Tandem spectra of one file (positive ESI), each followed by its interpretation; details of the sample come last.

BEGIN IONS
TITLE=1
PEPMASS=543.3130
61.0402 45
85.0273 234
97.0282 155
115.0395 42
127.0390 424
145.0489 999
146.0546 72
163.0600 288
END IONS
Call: Fragments with one fitting formula: 127.0390 C6H7O3+, 97.0282 C5H5O2+, 85.0273 C4H5O2+. Retention time: 326 s.

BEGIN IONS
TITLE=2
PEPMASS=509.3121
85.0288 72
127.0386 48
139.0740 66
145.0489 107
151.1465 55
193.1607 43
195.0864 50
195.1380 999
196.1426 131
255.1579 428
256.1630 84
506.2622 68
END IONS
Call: Tentative composition C28H45O8+. (p = 0.51). Retention time: 331 s.
Assigned peaks: 85.0288 C4H5O2+; 127.0386 C6H7O3+; 139.0740 C8H11O2+; 145.0489 C6H9O4+; 151.1465 C11H19+; 195.0864 C7H15O6+; 195.1380 C12H19O2+; 255.1579 C14H23O4+

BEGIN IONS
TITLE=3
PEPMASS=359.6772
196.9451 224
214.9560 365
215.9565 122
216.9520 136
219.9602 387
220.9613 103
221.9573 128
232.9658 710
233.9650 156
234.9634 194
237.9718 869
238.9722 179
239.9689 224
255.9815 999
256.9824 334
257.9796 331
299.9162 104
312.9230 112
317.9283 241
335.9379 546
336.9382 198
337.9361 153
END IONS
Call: Reads as inorganic or metal-containing ion. (p = 0.80). Retention time: 320 s.

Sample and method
Source given for the study: food metagenome
MS platform: maXis
Preparation in this study: Standard ethanol extraction of liquid foods; C18 reversed-phase UHPLC on a Bruker maXis Impact, positive polarity data-dependent MS/MS.
Extract: ethanol
Method: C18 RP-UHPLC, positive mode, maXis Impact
Title: GFOP - Food - Plate8 normalLQ
